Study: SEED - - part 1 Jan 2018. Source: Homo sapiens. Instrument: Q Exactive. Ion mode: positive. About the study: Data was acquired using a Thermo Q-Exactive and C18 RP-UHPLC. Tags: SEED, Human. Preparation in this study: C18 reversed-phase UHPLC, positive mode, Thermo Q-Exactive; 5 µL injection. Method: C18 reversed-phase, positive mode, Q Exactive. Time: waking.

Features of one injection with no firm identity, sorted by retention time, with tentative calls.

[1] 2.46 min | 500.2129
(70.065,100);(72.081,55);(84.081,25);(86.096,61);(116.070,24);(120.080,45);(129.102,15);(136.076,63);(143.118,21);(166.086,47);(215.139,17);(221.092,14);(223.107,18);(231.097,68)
Ion formula probably C24H30N5O7+.

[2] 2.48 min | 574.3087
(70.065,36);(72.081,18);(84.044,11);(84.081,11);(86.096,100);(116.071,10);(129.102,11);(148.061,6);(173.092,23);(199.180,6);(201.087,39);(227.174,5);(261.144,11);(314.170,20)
Small ions: 173.092 C7H13N2O3+, 129.102 C6H13N2O+, 116.071 C5H10NO2+, 86.096 C5H12N+, 84.081 C5H10N+, 84.044 C4H6NO+, 72.081 C4H10N+, 70.065 C4H8N+. Formula candidates: C25H44N5O10+ (score 0.11, explains 95%). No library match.

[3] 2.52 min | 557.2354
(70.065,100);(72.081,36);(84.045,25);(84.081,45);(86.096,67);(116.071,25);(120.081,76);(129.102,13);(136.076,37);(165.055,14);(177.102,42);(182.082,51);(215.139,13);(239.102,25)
Small ions: 136.076 C8H10NO+, 120.081 C8H10N+, 116.071 C5H10NO2+, 86.096 C5H12N+, 84.081 C5H10N+, 84.045 C4H6NO+, 72.081 C4H10N+, 70.065 C4H8N+. No formula scored well. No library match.

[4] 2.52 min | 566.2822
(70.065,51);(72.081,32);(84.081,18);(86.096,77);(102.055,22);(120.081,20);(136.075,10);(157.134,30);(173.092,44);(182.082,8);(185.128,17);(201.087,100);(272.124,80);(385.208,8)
Ion formula probably C26H40N5O9+.

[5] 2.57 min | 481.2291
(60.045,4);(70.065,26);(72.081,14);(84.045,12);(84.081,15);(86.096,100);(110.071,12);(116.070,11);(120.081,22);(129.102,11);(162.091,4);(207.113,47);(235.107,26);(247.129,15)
Small ions: 129.102 C6H13N2O+, 120.081 C8H10N+, 110.071 C5H8N3+, 86.096 C5H12N+, 84.081 C5H10N+, 84.045 C4H6NO+, 72.081 C4H10N+, 70.065 C4H8N+. No formula scored well. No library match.

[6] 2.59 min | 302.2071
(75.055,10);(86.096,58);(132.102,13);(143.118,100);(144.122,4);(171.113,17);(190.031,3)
Tentatively Gly-Leu-Ile, CCC(C)C(NC(=O)C(CC(C)C)NC(=O)CN)C(=O)O or a related isomer (C14H27N3O4, [M+H]+).
Ranked candidates for C14H27N3O4 [M+H]+: Gly-Ile-Ile, CCC(C)C(NC(=O)C(NC(=O)CN)C(C)CC)C(=O)O 0.17 | Gly-Leu-Ile, CCC(C)C(NC(=O)C(CC(C)C)NC(=O)CN)C(=O)O 0.05 | Gly-Ile-Leu, CCC(C)C(NC(=O)CN)C(=O)NC(CC(C)C)C(=O)O 0.04 | other 0.74

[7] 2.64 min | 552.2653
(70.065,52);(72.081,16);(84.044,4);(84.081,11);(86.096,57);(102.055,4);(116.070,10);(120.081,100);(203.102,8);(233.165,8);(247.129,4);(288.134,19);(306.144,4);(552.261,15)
Small ions: 120.081 C8H10N+, 116.070 C5H10NO2+, 86.096 C5H12N+, 84.081 C5H10N+, 72.081 C4H10N+, 70.065 C4H8N+. No formula scored well. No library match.

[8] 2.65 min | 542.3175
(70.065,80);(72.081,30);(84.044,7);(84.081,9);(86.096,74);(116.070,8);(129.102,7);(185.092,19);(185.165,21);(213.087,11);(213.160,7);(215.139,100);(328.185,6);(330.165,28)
Tentatively CC(C)CC(N)C(=O)NC(CC(=O)O)C(=O)NC(C(=O)N1CCCC1C(=O)NC(C(=O)O)C(C)C)C(C)C or a related isomer (C25H43N5O8, [M+H]+). Likely class: Polypeptides.

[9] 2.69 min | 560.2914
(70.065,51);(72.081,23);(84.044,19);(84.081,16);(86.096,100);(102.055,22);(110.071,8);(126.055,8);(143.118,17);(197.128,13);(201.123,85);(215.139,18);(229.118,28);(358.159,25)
Ion formula probably C24H42N5O10+. This spectrum alone may not be enough to confirm it.

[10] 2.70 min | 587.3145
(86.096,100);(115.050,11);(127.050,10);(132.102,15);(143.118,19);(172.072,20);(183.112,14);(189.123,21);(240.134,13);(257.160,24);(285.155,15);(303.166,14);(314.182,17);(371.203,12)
Small ions: 172.072 C6H10N3O3+, 143.118 C7H15N2O+, 132.102 C6H14NO2+, 127.050 C5H7N2O2+, 115.050 C4H7N2O2+, 86.096 C5H12N+. No formula scored well. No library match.

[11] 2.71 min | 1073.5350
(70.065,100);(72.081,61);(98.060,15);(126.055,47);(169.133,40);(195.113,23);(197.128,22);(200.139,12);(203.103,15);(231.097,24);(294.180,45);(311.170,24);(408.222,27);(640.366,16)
Small ions: 169.133 C9H17N2O+, 126.055 C6H8NO2+, 98.060 C5H8NO+, 72.081 C4H10N+, 70.065 C4H8N+. No formula scored well. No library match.

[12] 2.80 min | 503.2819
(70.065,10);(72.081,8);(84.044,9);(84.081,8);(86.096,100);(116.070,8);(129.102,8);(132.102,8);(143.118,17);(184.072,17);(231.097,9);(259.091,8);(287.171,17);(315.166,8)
Small ions: 143.118 C7H15N2O+, 132.102 C6H14NO2+, 129.102 C6H13N2O+, 116.070 C5H10NO2+, 86.096 C5H12N+, 84.081 C5H10N+, 84.044 C4H6NO+, 70.065 C4H8N+. Formula candidates: C21H39N6O8+ (score 0.20, explains 100%). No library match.

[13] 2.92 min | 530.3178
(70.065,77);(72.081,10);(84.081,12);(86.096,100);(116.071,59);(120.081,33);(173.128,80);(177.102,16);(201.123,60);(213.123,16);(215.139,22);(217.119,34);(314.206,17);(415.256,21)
Ion formula probably C24H44N5O8+.

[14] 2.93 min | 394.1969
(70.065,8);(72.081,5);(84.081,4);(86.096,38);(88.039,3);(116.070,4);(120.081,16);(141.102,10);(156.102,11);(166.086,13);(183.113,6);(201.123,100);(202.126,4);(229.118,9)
Tentatively Asp-Ile-Phe, CCC(C)C(NC(=O)C(N)CC(=O)O)C(=O)NC(Cc1ccccc1)C(=O)O or a related isomer (C19H27N3O6, [M+H]+). Likely class: Polypeptides.
Ranked candidates for C19H27N3O6 [M+H]+: Asp-Ile-Phe, CCC(C)C(NC(=O)C(N)CC(=O)O)C(=O)NC(Cc1ccccc1)C(=O)O 0.52 | Asp-Leu-Phe, CC(C)CC(NC(=O)C(N)CC(=O)O)C(=O)NC(Cc1ccccc1)C(=O)O 0.07 | other 0.41

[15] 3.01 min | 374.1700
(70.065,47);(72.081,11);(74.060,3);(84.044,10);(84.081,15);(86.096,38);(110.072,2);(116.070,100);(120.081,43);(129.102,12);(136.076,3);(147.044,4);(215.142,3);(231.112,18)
Tentatively O=C1CCC(C(=O)NC(Cc2ccccc2)C(=O)N2CCCC2C(=O)O)N1 or a related isomer (C19H23N3O5, [M+H]+).
Ranked candidates: O=C1CCC(C(=O)NC(Cc2ccccc2)C(=O)N2CCCC2C(=O)O)N1 as [M+H]+ 0.58 | Glu-Phe-Pro, NC(CCC(=O)O)C(=O)NC(Cc1ccccc1)C(=O)N1CCCC1C(=O)O as [M+H-H2O]+ 0.08 | other 0.34

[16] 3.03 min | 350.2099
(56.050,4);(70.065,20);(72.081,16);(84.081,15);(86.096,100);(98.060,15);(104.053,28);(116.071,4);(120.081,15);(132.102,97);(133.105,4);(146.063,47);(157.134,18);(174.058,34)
Small ions: 157.134 C8H17N2O+, 132.102 C6H14NO2+, 120.081 C8H10N+, 98.060 C5H8NO+, 86.096 C5H12N+, 84.081 C5H10N+, 72.081 C4H10N+, 70.065 C4H8N+. Formula candidates: C15H32N3O4S+ (score 0.38, explains 91%). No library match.

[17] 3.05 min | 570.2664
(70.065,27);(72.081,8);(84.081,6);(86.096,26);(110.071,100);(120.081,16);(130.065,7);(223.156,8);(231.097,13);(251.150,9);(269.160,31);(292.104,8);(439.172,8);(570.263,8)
Ion formula probably C27H36N7O7+.
Ranked candidates for C27H35N7O7 [M+H]+: CC(=O)NC(CCC(N)=O)C(=O)NC(Cc1ccccc1)C(=O)NC(Cc1cnc[nH]1)C(=O)N1CCCC1C(=O)O 0.15 | other 0.85

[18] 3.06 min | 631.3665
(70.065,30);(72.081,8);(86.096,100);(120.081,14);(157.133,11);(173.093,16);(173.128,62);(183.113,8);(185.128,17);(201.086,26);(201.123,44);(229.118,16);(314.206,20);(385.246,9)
Small ions: 173.128 C8H17N2O2+, 157.133 C8H17N2O+, 120.081 C8H10N+, 86.096 C5H12N+, 72.081 C4H10N+, 70.065 C4H8N+. No formula scored well. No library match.

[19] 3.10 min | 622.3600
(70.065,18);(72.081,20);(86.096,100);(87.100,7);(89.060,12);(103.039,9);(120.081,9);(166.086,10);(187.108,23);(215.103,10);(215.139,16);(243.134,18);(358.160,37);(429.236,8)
Small ions: 120.081 C8H10N+, 103.039 C4H7O3+, 89.060 C4H9O2+, 86.096 C5H12N+, 72.081 C4H10N+, 70.065 C4H8N+. No formula scored well. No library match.

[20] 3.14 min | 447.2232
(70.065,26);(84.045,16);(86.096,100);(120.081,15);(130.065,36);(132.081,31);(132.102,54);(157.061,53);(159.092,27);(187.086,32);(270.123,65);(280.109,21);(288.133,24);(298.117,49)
Tentatively CCC(C)C(NC(=O)C(Cc1c[nH]c2ccccc12)NC(=O)C(N)CCC(=O)O)C(=O)O or a related isomer (C22H30N4O6, [M+H]+). Likely class: Polypeptides.

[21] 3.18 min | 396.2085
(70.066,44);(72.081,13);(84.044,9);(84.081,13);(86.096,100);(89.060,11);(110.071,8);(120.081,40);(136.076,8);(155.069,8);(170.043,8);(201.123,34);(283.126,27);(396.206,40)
Small ions: 120.081 C8H10N+, 110.071 C5H8N3+, 89.060 C4H9O2+, 86.096 C5H12N+, 84.081 C5H10N+, 84.044 C4H6NO+, 72.081 C4H10N+, 70.066 C4H8N+. No formula scored well. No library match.

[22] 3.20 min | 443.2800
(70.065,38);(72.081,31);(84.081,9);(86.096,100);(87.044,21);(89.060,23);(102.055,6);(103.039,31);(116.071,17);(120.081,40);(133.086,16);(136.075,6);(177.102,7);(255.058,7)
Small ions: 120.081 C8H10N+, 116.071 C5H10NO2+, 103.039 C4H7O3+, 89.060 C4H9O2+, 87.044 C4H7O2+, 86.096 C5H12N+, 72.081 C4H10N+, 70.065 C4H8N+. No formula scored well. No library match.

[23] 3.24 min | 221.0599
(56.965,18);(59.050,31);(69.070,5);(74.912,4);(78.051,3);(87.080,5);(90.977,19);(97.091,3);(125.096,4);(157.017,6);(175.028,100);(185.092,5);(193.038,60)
Small ions: 69.070 C5H9+, 59.050 C3H7O+. No formula scored well. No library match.

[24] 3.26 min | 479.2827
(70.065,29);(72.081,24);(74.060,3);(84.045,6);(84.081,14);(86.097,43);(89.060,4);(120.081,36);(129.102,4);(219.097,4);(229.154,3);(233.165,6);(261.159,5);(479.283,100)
Small ions: 129.102 C6H13N2O+, 120.081 C8H10N+, 89.060 C4H9O2+, 86.097 C5H12N+, 84.081 C5H10N+, 84.045 C4H6NO+, 72.081 C4H10N+, 70.065 C4H8N+. No formula scored well. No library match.

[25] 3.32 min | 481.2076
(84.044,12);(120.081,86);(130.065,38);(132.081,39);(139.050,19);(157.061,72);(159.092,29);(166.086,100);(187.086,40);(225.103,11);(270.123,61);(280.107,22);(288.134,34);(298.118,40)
Small ions: 159.092 C10H11N2+, 157.061 C6H9N2O3+, 139.050 C6H7N2O2+, 132.081 C9H10N+, 130.065 C9H8N+, 120.081 C8H10N+, 84.044 C4H6NO+. Formula candidates: C25H29N4O6+ (score 0.18, explains 100%). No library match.

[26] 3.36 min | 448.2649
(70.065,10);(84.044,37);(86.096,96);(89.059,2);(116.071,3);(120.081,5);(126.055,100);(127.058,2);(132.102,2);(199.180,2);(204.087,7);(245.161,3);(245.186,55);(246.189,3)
Neutral losses: C8H13NO5 to 245.186. Small ions: 126.055 C6H8NO2+, 120.081 C8H10N+, 86.096 C5H12N+, 84.044 C4H6NO+, 70.065 C4H8N+. Formula candidates: C20H38N3O8+ (score 0.42, explains 84%). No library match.

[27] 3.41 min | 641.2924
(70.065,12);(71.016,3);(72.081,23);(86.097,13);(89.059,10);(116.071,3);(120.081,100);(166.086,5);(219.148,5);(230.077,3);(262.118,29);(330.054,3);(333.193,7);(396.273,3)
Small ions: 120.081 C8H10N+, 89.059 C4H9O2+, 86.097 C5H12N+, 72.081 C4H10N+, 70.065 C4H8N+. No formula scored well. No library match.

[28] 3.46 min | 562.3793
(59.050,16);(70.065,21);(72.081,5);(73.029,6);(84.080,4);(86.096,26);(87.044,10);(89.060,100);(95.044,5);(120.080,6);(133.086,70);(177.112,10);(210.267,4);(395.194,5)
Composition C25H56NO12+; not identified further. Likely class: Organooxygen compounds. This scan alone may not settle the call.

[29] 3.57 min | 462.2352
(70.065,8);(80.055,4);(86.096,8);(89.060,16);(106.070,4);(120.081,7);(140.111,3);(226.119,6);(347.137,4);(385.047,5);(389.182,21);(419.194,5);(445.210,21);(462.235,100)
Neutral losses: NH3 to 445.210. Small ions: 120.081 C8H10N+, 89.060 C4H9O2+, 86.096 C5H12N+, 70.065 C4H8N+. Formula candidates: C25H33N3NaO4+ (score 0.72, explains 71%); C21H37ClN3O6+ (score 0.09, explains 71%). If right, neutral C25H33N3O4, [M+Na]+. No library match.
